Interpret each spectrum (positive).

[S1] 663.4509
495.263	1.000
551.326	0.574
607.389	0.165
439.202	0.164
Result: Likely Tris(2,4-di-tert-butylphenyl)phosphate, CC(C)(C)c1ccc(OP(=O)(Oc2ccc(C(C)(C)C)cc2C(C)(C)C)Oc2ccc(C(C)(C)C)cc2C(C)(C)C)c(C(C)(C)C)c1 or a close isomer (C42H63O4P, [M+H]+). RT = 56.2 min.
Annotated peaks: 439.202 = C26H32O4P+; 495.263 = C30H40O4P+; 551.326 = C34H48O4P+; 607.389 = C38H56O4P+ loss of C4H8
Chance of each structure for C42H63O4P [M+H]+: 40% Tris(2,4-di-tert-butylphenyl)phosphate, CC(C)(C)c1ccc(OP(=O)(Oc2ccc(C(C)(C)C)cc2C(C)(C)C)Oc2ccc(C(C)(C)C)cc2C(C)(C)C)c(C(C)(C)C)c1; 4% tris(3,5-ditert-butylphenyl) phosphate, CC(C)(C)c1cc(OP(=O)(Oc2cc(C(C)(C)C)cc(C(C)(C)C)c2)Oc2cc(C(C)(C)C)cc(C(C)(C)C)c2)cc(C(C)(C)C)c1; 56% other

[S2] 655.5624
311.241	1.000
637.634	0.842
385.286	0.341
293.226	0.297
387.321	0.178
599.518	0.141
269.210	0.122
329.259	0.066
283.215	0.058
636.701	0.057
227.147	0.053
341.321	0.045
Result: Ion formula C43H75O4+; adduct and structure open. This scan alone may not settle the call. Some main peaks are unassigned, so the spectrum may be mixed. RT = 56.4 min

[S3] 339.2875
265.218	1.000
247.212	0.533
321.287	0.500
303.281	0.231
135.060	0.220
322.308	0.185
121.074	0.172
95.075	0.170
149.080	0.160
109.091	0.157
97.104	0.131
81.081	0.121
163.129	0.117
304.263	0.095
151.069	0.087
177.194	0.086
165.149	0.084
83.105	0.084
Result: Ion formula C21H39O3+; adduct and structure open. This scan alone may not settle the call. Some main peaks are unassigned, so the spectrum may be mixed. RT = 56.4 min

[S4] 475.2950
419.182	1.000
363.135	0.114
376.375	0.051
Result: Ion formula C28H44O4P+; adduct and structure open. This scan alone may not settle the call. Some main peaks are unassigned, so the spectrum may be mixed. RT = 56.4 min

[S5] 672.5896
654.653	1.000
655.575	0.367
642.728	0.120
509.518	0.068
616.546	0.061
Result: Tentative composition C43H78NO4+. This ion alone may not settle the call. Some main peaks are unassigned, so the spectrum may be mixed. RT = 56.5 min

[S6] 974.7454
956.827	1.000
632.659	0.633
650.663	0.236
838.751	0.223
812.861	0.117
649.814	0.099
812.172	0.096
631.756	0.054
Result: Tentative composition C54H104NO13+. This scan alone may not settle the call. Some main peaks are unassigned, so the spectrum may be mixed. RT = 56.5 min

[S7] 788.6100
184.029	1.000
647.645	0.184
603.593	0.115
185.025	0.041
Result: Tentative composition C44H87NO8P+. This scan alone may not settle the call. RT = 56.5 min

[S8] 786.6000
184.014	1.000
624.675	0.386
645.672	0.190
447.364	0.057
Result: Tentative composition C44H85NO8P+. This scan alone may not settle the call. RT = 56.5 min

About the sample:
Sample origin: Homo sapiens
Mass spectrometer: LTQ Orbitrap Velos
Preparation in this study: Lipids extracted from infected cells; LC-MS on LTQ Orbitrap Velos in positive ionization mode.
Dose: MOI 5
Treatment: icSARS-CoV infection
Material: cells
Method: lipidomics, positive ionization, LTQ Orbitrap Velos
Strain: 2B4
Time: 72 h post-infection
Project: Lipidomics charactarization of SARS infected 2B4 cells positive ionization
